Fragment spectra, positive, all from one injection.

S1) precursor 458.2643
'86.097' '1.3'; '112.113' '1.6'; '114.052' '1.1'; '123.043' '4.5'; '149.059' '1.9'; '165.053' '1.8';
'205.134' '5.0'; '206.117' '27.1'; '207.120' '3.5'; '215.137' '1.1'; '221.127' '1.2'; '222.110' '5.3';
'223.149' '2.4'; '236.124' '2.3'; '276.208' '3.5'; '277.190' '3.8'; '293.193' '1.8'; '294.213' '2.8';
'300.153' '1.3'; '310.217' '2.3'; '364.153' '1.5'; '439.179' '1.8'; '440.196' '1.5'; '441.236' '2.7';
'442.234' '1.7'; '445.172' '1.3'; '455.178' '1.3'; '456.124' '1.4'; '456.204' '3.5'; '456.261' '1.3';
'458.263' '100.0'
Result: Fragments: 206.117 C12H16NO2+, 123.043 C7H7O2+. C25H36N3O5+; most likely C25H35N3O5 as [M+H]+. No structure assigned. Class: Phenols. (p = 0.88). It comes off at 2.2 min.

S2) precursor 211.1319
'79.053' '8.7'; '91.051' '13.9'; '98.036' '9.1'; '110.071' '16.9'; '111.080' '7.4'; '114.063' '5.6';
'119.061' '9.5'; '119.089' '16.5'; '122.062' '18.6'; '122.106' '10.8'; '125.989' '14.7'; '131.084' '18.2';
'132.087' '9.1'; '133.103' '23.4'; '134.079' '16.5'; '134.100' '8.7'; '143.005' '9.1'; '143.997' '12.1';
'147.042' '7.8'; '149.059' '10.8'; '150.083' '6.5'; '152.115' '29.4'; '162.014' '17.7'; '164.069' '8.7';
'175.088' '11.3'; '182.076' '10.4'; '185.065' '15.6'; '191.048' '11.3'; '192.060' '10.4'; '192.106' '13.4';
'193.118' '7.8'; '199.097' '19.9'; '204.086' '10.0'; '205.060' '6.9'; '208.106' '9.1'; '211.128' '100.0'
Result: Small ions: 111.080 C7H11O+. No confident formula. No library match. It comes off at 2.2 min.

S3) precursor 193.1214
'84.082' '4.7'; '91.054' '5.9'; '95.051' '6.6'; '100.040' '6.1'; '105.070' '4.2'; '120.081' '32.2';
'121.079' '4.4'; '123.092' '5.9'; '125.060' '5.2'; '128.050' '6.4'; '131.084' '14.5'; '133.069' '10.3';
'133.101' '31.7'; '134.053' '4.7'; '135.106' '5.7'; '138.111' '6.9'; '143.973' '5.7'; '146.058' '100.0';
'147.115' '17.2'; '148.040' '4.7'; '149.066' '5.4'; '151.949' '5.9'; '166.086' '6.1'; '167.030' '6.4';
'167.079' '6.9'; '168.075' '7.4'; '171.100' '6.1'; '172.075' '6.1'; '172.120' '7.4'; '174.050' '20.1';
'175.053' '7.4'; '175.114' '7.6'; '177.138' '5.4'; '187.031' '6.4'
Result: Mass differences fit CH2O2 to 147.115, C2H4O2 to 133.101. Small ions: 133.101 C10H13+, 123.092 C7H11N2+, 120.081 C8H10N+, 91.054 C7H7+. Possible markers: 120.081 (phenylalanine immonium). No confident formula. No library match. It comes off at 2.2 min.

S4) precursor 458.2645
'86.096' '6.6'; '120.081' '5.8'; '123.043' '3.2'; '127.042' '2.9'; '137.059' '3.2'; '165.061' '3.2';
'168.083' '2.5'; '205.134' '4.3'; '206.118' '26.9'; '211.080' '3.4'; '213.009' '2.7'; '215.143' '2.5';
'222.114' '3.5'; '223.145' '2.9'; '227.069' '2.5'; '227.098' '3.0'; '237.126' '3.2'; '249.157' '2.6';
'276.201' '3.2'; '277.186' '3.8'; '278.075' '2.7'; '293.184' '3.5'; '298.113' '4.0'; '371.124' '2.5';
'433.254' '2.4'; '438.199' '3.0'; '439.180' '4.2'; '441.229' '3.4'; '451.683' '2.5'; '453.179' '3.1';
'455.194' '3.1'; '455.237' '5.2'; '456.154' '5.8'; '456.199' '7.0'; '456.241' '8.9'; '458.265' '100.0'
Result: The ion is C25H36N3O5+. This scan alone may not settle the call. It comes off at 2.2 min.

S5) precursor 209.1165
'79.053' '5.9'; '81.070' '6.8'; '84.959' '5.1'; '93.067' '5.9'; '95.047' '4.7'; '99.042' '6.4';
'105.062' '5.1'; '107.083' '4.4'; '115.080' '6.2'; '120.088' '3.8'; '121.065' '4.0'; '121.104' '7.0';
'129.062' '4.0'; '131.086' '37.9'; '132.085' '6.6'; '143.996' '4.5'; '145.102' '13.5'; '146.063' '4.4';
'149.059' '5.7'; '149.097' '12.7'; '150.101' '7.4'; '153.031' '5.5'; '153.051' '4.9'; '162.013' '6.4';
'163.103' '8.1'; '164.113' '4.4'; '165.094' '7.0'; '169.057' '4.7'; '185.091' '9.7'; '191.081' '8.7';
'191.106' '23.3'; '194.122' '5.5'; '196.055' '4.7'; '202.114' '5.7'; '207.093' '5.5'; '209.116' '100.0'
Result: Mass differences fit H2O to 191.106. The ion is C12H17O3+. It comes off at 2.2 min.

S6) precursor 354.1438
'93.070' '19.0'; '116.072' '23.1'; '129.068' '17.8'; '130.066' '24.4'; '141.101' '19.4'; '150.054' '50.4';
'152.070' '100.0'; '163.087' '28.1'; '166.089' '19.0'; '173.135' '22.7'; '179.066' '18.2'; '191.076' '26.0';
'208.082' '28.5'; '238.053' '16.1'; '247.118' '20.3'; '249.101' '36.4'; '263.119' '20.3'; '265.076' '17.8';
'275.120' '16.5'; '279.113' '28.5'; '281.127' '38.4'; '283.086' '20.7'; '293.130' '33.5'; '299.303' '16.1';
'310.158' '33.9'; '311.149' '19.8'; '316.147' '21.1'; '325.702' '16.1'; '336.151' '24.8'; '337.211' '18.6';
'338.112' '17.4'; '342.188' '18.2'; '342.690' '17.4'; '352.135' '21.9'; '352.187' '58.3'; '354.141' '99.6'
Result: Best ion formula, uncertain: C19H20N3O4+. It comes off at 2.2 min.

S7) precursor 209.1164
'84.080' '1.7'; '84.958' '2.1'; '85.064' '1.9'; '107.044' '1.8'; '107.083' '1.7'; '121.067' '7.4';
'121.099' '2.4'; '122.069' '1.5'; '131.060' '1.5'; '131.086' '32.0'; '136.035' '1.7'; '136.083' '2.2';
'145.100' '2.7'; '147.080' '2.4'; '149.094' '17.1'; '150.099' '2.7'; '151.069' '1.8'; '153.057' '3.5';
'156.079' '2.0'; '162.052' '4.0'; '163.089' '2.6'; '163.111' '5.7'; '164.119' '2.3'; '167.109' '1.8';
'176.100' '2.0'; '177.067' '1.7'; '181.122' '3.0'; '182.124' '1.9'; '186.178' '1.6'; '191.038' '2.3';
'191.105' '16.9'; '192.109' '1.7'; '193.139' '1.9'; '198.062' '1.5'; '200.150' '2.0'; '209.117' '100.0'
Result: Mass differences fit H2O to 191.105, CH2O2 to 163.111, C2H4O2 to 149.094. The ion is C12H17O3+. It comes off at 2.2 min.

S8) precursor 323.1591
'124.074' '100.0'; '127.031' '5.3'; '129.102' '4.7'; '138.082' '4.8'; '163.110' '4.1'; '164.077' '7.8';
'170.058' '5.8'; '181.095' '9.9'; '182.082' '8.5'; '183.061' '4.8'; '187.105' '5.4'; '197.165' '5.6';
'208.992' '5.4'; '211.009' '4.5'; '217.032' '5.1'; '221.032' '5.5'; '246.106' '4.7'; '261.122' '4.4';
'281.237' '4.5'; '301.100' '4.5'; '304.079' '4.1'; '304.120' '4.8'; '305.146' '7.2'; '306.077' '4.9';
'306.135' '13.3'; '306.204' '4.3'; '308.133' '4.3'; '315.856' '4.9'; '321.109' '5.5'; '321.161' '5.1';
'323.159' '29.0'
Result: Fragments: 261.122 C14H17N2O3+, 163.110 C11H15O+, 129.102 C6H13N2O+, 124.074 C7H10NO+. C16H23N2O5+; most likely C16H22N2O5 as [M+H]+. No structure assigned. (p = 0.79). It comes off at 2.2 min.

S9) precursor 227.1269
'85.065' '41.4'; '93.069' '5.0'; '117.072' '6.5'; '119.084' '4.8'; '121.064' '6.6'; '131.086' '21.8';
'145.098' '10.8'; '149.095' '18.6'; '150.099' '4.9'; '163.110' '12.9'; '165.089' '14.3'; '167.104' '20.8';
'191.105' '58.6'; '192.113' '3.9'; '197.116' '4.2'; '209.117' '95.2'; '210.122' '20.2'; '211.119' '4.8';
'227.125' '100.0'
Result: Mass differences fit H2O to 209.117, 2 H2O to 191.105, CH2O2 + H2O to 163.110. [M+H]+ of C12H18O4; probably 12-hydroxyjasmonic acid, O=C(O)CC1CCC(=O)C1CC=CCCO or a near isomer. (p = 0.71). It comes off at 2.3 min.
Ranked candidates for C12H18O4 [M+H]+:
0.46 12-hydroxyjasmonic acid, O=C(O)CC1CCC(=O)C1CC=CCCO
0.03 4'-hydroxyjasmonic acid, CC(O)C=CCC1C(=O)CCC1CC(=O)O
0.51 something else

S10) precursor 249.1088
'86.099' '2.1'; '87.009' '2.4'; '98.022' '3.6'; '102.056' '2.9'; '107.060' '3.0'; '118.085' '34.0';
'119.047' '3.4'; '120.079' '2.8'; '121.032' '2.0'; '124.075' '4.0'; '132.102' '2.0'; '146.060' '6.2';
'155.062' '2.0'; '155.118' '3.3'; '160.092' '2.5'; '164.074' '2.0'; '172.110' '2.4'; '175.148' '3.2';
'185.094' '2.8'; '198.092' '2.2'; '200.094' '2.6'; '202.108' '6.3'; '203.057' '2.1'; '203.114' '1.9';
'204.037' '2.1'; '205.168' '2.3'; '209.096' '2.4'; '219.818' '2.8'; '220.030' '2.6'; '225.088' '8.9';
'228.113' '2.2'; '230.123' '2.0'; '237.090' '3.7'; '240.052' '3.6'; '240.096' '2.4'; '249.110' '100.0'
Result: Small ions: 124.075 C7H10NO+, 118.085 C5H12NO2+. No confident formula. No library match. It comes off at 2.3 min.

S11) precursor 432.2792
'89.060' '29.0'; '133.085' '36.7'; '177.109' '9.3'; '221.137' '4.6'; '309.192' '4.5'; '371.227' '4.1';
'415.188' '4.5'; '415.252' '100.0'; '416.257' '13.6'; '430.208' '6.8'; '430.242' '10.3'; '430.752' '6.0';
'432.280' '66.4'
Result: Mass differences fit NH3 to 415.252. [M+NH4]+ of C18H38O10, probably Nonaethylene glycol, OCCOCCOCCOCCOCCOCCOCCOCCOCCO. Class: Organooxygen compounds. (p = 0.83). It comes off at 2.3 min.
Ranked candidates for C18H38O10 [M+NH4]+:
0.83 Nonaethylene glycol, OCCOCCOCCOCCOCCOCCOCCOCCOCCO
0.17 something else

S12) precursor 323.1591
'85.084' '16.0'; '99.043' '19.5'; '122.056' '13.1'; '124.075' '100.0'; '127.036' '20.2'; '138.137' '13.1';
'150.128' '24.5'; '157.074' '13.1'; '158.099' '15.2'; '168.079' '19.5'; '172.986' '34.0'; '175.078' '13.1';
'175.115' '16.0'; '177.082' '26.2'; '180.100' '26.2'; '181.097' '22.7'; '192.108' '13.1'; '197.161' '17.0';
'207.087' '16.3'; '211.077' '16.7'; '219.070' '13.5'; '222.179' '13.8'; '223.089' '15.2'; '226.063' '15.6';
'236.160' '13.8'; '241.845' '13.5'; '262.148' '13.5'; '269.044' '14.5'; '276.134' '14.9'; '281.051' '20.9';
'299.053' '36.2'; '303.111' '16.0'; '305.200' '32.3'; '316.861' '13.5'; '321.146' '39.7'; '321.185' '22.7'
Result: Fragment formulas: 180.100 C10H14NO2+, 124.075 C7H10NO+. Best ion formula, uncertain: C16H23N2O5+. It comes off at 2.3 min.

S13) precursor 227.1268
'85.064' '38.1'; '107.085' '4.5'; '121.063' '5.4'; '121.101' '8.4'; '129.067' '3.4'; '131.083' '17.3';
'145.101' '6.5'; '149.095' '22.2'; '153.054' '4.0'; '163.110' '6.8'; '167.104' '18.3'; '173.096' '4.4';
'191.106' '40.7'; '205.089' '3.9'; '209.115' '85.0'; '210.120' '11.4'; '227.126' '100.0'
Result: Mass differences fit H2O to 209.115, 2 H2O to 191.106, C2H4O2 to 167.104. [M+H]+ of C12H18O4; probably 12-hydroxyjasmonic acid, O=C(O)CC1CCC(=O)C1CC=CCCO or a near isomer. (p = 0.71). It comes off at 2.3 min.
Ranked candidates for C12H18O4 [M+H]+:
0.46 12-hydroxyjasmonic acid, O=C(O)CC1CCC(=O)C1CC=CCCO
0.03 4'-hydroxyjasmonic acid, CC(O)C=CCC1C(=O)CCC1CC(=O)O
0.51 something else

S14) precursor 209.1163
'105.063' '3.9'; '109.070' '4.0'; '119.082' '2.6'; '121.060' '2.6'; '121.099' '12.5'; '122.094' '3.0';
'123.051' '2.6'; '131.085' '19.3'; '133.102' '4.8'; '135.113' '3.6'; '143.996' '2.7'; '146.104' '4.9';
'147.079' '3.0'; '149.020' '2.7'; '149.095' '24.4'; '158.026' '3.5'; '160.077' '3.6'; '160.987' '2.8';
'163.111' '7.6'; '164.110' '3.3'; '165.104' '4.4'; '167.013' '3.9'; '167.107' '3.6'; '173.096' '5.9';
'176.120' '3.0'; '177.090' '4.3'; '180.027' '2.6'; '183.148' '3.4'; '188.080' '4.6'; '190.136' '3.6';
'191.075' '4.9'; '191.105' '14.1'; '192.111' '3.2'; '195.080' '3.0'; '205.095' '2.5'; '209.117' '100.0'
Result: Mass differences fit H2O to 191.105, CH4O to 177.090, CH2O2 to 163.111, C2H4O2 to 149.095. The ion is C12H17O3+. It comes off at 2.3 min.

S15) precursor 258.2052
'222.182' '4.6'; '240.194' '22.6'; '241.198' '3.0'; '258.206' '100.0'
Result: Mass differences fit H2O to 240.194. C14H28NO3+; most likely C14H27NO3 as [M+H]+. No structure assigned. This scan alone may not settle the call. (p = 0.74). It comes off at 2.3 min.

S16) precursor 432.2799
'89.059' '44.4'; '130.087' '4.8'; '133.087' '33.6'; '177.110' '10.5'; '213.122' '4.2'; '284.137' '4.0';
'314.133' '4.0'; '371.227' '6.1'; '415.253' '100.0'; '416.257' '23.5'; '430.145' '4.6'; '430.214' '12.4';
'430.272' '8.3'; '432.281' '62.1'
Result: Mass differences fit NH3 to 415.253. Small ions: 89.059 C4H9O2+. Possible markers: 89.059 (polyethylene glycol unit). No confident formula. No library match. It comes off at 2.3 min.

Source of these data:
Sample origin: Mus musculus
Instrument: maXis
Study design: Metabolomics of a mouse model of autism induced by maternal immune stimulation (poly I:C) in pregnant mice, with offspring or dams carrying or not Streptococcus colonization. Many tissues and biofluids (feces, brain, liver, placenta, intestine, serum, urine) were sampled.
Treatment: saline, Streptococcus
Material: feces
Project: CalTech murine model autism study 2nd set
Tags: mouse, autism, fecal, brain, placenta, intestine
